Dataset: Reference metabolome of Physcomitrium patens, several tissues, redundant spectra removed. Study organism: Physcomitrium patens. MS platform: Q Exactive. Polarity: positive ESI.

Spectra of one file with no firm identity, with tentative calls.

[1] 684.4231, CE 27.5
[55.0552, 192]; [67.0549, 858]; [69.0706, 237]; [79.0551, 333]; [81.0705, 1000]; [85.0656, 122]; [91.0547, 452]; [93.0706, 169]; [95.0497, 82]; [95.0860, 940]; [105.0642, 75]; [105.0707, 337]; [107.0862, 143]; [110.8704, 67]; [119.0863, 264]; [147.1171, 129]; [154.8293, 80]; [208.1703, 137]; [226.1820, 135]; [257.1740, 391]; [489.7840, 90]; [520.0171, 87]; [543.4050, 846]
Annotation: Precursor loses C2H8NO4P to 543.4050. Low-mass fragments fit 147.1171 C11H15+, 107.0862 C8H11+, 95.0860 C7H11+, 95.0497 C6H7O+, 93.0706 C7H9+, 91.0547 C7H7+, 81.0705 C6H9+.

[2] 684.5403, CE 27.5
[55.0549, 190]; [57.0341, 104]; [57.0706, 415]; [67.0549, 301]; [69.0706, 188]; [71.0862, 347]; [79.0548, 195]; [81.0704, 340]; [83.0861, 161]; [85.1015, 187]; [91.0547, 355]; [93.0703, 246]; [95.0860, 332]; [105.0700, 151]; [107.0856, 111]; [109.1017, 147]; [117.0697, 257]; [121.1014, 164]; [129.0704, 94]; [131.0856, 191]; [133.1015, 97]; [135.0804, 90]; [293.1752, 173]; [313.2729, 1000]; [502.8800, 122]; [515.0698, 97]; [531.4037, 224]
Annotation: Composition C39H74NO8+; not identified further. Likely class: Fatty Acyls. (p = 0.98).
Fragment ions: m/z 55.0549 C4H7+ | m/z 57.0341 C3H5O+ | m/z 57.0706 C4H9+ | m/z 67.0549 C5H7+ | m/z 69.0706 C5H9+ | m/z 71.0862 C5H11+ | m/z 79.0548 C6H7+ | m/z 81.0704 C6H9+ | m/z 83.0861 C6H11+ | m/z 85.1015 C6H13+ | m/z 91.0547 C7H7+ | m/z 93.0703 C7H9+ | m/z 95.0860 C7H11+ | m/z 105.0700 C8H9+ | m/z 107.0856 C8H11+ | m/z 109.1017 C8H13+ | m/z 117.0697 C9H9+ | m/z 121.1014 C9H13+ | m/z 129.0704 C10H9+ | m/z 131.0856 C10H11+ | m/z 133.1015 C10H13+ | m/z 135.0804 C9H11O+ | m/z 293.1752 C17H25O4+

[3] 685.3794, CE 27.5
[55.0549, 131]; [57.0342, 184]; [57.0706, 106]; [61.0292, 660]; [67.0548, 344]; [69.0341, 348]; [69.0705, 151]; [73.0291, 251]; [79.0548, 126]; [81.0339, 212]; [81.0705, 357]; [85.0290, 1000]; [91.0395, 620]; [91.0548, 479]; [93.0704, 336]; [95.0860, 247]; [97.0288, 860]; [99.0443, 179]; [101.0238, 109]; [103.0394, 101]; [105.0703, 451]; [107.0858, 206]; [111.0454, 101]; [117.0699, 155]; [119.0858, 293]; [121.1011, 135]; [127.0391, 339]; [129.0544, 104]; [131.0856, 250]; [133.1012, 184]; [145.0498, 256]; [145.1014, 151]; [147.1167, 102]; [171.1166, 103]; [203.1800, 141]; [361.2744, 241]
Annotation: Ion C35H57O13+, likely [M+H]+ of C35H56O13; structure open. (p = 0.81).
Fragment ions: m/z 55.0549 C4H7+ | m/z 57.0342 C3H5O+ | m/z 57.0706 C4H9+ | m/z 61.0292 C2H5O2+ | m/z 67.0548 C5H7+ | m/z 69.0341 C4H5O+ | m/z 69.0705 C5H9+ | m/z 73.0291 C3H5O2+ | m/z 79.0548 C6H7+ | m/z 81.0339 C5H5O+ | m/z 81.0705 C6H9+ | m/z 85.0290 C4H5O2+ | m/z 91.0395 C3H7O3+ | m/z 91.0548 C7H7+ | m/z 93.0704 C7H9+ | m/z 95.0860 C7H11+ | m/z 97.0288 C5H5O2+ | m/z 99.0443 C5H7O2+ | m/z 101.0238 C4H5O3+ | m/z 103.0394 C4H7O3+ | m/z 105.0703 C8H9+ | m/z 107.0858 C8H11+ | m/z 117.0699 C9H9+ | m/z 119.0858 C9H11+ | m/z 121.1011 C9H13+ | m/z 127.0391 C6H7O3+ | m/z 129.0544 C6H9O3+ | m/z 131.0856 C10H11+ | m/z 133.1012 C10H13+ | m/z 145.0498 C6H9O4+ | m/z 145.1014 C11H13+ | m/z 147.1167 C11H15+ | m/z 171.1166 C13H15+ | m/z 203.1800 C15H23+ | m/z 361.2744 C23H37O3+

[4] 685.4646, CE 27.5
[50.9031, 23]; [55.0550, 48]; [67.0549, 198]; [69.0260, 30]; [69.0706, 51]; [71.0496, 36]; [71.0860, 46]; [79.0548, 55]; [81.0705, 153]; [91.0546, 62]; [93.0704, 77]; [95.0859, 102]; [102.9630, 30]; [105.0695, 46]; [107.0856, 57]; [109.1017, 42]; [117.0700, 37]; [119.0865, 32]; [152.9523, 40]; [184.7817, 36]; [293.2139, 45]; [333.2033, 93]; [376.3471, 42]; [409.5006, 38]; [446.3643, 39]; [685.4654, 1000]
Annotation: Low-mass fragments fit 117.0700 C9H9+, 109.1017 C8H13+, 107.0856 C8H11+, 95.0859 C7H11+, 93.0704 C7H9+, 91.0546 C7H7+, 81.0705 C6H9+, 79.0548 C6H7+, 71.0860 C5H11+, 71.0496 C4H7O+.

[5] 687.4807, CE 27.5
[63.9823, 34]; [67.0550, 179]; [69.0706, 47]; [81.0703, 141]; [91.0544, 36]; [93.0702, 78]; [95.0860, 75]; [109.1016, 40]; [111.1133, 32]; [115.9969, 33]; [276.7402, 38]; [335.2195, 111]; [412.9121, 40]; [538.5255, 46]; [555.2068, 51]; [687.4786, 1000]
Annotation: Tentative composition C39H68NaO8+. (p = 0.61).
Fragment ions: m/z 67.0550 C5H7+ | m/z 69.0706 C5H9+ | m/z 81.0703 C6H9+ | m/z 91.0544 C7H7+ | m/z 93.0702 C7H9+ | m/z 95.0860 C7H11+ | m/z 109.1016 C8H13+ | m/z 335.2195 C18H32NaO4+ | m/z 687.4786 precursor

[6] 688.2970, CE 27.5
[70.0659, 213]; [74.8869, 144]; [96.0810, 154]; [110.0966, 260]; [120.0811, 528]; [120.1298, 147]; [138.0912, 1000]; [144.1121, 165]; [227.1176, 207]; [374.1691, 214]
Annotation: Low-mass fragments fit 138.0912 C8H12NO+, 120.0811 C8H10N+, 110.0966 C7H12N+, 96.0810 C6H10N+.

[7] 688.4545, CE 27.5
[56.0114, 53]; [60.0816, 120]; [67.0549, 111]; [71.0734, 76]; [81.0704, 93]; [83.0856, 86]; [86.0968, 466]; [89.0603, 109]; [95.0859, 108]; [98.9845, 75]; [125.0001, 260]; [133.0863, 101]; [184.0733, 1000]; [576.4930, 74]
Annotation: Tentative composition C36H67NO9P+. Likely class: Glycerophospholipids. (p = 0.88).
Fragment ions: m/z 60.0816 C3H10N+ | m/z 67.0549 C5H7+ | m/z 81.0704 C6H9+ | m/z 83.0856 C6H11+ | m/z 86.0968 C5H12N+ | m/z 95.0859 C7H11+ | m/z 98.9845 H4O4P+ | m/z 125.0001 C2H6O4P+ | m/z 184.0733 C5H15NO4P+

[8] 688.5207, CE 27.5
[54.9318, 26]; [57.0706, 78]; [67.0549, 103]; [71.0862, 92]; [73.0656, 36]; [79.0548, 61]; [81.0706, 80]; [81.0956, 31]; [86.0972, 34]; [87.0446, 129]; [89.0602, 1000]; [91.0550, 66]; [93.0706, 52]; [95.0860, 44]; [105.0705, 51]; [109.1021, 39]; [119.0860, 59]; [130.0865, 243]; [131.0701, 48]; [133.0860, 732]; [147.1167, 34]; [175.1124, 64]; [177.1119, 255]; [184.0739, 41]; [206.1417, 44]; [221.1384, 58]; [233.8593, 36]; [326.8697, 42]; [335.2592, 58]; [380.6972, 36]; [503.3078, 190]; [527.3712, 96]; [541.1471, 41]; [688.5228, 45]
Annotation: Tentative composition C34H74NO12+. Likely class: Organooxygen compounds. (p = 0.89).
Fragment ions: m/z 57.0706 C4H9+ | m/z 67.0549 C5H7+ | m/z 71.0862 C5H11+ | m/z 79.0548 C6H7+ | m/z 81.0706 C6H9+ | m/z 87.0446 C4H7O2+ | m/z 89.0602 C4H9O2+ | m/z 91.0550 C7H7+ | m/z 93.0706 C7H9+ | m/z 95.0860 C7H11+ | m/z 105.0705 C8H9+ | m/z 119.0860 C9H11+ | m/z 131.0701 C6H11O3+ | m/z 133.0860 C6H13O3+ | m/z 175.1124 C12H15O+ | m/z 177.1119 C8H17O4+ | m/z 221.1384 C10H21O5+ | m/z 335.2592 C21H35O3+ | m/z 503.3078 C22H47O12+ | m/z 688.5228 precursor

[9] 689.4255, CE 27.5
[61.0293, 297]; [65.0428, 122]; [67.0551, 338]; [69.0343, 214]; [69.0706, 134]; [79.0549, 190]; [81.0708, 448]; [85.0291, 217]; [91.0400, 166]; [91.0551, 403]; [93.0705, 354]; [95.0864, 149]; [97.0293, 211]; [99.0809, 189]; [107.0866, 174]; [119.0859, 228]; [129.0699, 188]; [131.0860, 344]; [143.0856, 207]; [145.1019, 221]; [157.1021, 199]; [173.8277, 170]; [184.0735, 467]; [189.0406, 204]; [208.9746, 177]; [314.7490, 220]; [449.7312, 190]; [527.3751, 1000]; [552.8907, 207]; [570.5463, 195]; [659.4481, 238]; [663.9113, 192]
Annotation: Precursor loses C6H10O5 to 527.3751. Low-mass fragments fit 145.1019 C11H13+, 143.0856 C11H11+, 131.0860 C10H11+, 129.0699 C10H9+, 119.0859 C9H11+, 99.0809 C6H11O+, 93.0705 C7H9+, 85.0291 C4H5O2+, 79.0549 C6H7+.

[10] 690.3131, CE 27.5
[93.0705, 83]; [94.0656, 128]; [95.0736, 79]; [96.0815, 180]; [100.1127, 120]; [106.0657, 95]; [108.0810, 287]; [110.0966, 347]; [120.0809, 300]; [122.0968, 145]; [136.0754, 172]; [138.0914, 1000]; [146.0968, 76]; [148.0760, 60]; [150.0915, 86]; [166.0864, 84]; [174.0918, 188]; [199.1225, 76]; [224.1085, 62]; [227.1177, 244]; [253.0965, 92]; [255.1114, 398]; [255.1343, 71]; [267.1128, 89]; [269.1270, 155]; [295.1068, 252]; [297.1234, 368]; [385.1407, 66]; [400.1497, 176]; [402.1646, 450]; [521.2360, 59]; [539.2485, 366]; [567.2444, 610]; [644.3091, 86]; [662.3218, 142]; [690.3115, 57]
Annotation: Low-mass fragments fit 150.0915 C9H12NO+, 146.0968 C10H12N+, 138.0914 C8H12NO+, 122.0968 C8H12N+, 120.0809 C8H10N+, 110.0966 C7H12N+, 108.0810 C7H10N+, 106.0657 C7H8N+, 100.1127 C6H14N+, 96.0815 C6H10N+, 94.0656 C6H8N+, 93.0705 C7H9+.

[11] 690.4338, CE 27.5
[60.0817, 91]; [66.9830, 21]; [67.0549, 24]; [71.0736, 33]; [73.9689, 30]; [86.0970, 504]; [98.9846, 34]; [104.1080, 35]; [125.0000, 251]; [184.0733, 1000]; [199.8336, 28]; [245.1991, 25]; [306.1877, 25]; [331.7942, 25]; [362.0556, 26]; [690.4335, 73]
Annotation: Formula candidates: C35H65NO10P+ (score 0.54, explains 63%). If right, neutral C35H64NO10P, [M+H]+. If C35H65NO10P+: main product ions: 184.0733 C5H15NO4P+, 125.0000 C2H6O4P+, 86.0970 C5H12N+, 60.0817 C3H10N+.

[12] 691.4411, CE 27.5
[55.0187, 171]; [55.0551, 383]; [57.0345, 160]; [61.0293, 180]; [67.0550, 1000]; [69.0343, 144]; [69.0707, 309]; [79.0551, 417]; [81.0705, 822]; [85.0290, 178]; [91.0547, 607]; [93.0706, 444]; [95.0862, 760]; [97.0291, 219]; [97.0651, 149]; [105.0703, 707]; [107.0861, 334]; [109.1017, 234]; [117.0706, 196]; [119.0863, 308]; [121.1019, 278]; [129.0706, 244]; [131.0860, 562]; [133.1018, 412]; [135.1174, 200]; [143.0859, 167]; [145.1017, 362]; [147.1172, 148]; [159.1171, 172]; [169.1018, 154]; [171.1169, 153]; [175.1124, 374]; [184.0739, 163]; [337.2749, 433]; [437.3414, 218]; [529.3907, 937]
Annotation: Tentative composition C39H63O10+. (p = 0.56).
Fragment ions: m/z 55.0187 C3H3O+ | m/z 55.0551 C4H7+ | m/z 57.0345 C3H5O+ | m/z 61.0293 C2H5O2+ | m/z 67.0550 C5H7+ | m/z 69.0343 C4H5O+ | m/z 69.0707 C5H9+ | m/z 79.0551 C6H7+ | m/z 81.0705 C6H9+ | m/z 85.0290 C4H5O2+ | m/z 91.0547 C7H7+ | m/z 93.0706 C7H9+ | m/z 95.0862 C7H11+ | m/z 97.0291 C5H5O2+ | m/z 97.0651 C6H9O+ | m/z 105.0703 C8H9+ | m/z 107.0861 C8H11+ | m/z 109.1017 C8H13+ | m/z 117.0706 C9H9+ | m/z 119.0863 C9H11+ | m/z 121.1019 C9H13+ | m/z 129.0706 C10H9+ | m/z 131.0860 C10H11+ | m/z 133.1018 C10H13+ | m/z 135.1174 C10H15+ | m/z 143.0859 C11H11+ | m/z 145.1017 C11H13+ | m/z 147.1172 C11H15+ | m/z 159.1171 C12H15+ | m/z 169.1018 C13H13+ | m/z 171.1169 C13H15+ | m/z 175.1124 C12H15O+ | m/z 184.0739 C9H12O4+• | m/z 337.2749 C21H37O3+ | m/z 437.3414 C30H45O2+ | m/z 529.3907 C33H53O5+

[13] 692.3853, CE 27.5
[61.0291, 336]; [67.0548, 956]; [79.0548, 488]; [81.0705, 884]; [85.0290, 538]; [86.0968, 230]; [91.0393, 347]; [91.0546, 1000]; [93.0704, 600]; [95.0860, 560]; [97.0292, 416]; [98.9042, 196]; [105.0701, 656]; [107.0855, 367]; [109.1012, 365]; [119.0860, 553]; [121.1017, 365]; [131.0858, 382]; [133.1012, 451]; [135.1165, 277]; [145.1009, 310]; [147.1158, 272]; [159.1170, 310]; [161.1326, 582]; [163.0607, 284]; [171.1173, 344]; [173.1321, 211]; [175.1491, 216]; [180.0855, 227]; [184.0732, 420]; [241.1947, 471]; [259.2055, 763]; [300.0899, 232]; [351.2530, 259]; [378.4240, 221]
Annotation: Formula candidates: C33H58NO14+ (score 0.76, explains 91%). If C33H58NO14+: assigned ions: 351.2530 C21H35O4+, 259.2055 C18H27O+, 241.1947 C18H25+, 175.1491 C13H19+, 173.1321 C13H17+, 171.1173 C13H15+, 163.0607 C6H11O5+, 161.1326 C12H17+, 159.1170 C12H15+, 145.1009 C11H13+, 135.1165 C10H15+, 133.1012 C10H13+, 131.0858 C10H11+, 121.1017 C9H13+, 119.0860 C9H11+, 109.1012 C8H13+, 107.0855 C8H11+, 105.0701 C8H9+, 97.0292 C5H5O2+, 95.0860 C7H11+, 93.0704 C7H9+, 91.0546 C7H7+, 91.0393 C3H7O3+, 85.0290 C4H5O2+, 81.0705 C6H9+, 79.0548 C6H7+, 67.0548 C5H7+, 61.0291 C2H5O2+.

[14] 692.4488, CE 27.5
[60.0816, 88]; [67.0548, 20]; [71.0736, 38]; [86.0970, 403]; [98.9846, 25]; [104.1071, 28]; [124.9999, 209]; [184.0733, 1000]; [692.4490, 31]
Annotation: Tentative composition C35H67NO10P+.
Fragment ions: m/z 60.0816 C3H10N+ | m/z 86.0970 C5H12N+ | m/z 124.9999 C2H6O4P+ | m/z 184.0733 C5H15NO4P+ | m/z 692.4490 precursor

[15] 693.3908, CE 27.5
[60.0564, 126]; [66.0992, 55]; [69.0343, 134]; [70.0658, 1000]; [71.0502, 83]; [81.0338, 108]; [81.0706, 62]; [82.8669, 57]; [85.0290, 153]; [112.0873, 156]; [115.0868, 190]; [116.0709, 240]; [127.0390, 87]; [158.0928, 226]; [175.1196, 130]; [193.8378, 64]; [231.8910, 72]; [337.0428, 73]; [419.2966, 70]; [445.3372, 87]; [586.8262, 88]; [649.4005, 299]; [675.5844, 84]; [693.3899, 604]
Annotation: Low-mass fragments fit 158.0928 C6H12N3O2+, 127.0390 C6H7O3+, 116.0709 C5H10NO2+, 115.0868 C5H11N2O+, 112.0873 C5H10N3+, 85.0290 C4H5O2+, 81.0706 C6H9+, 81.0338 C5H5O+.
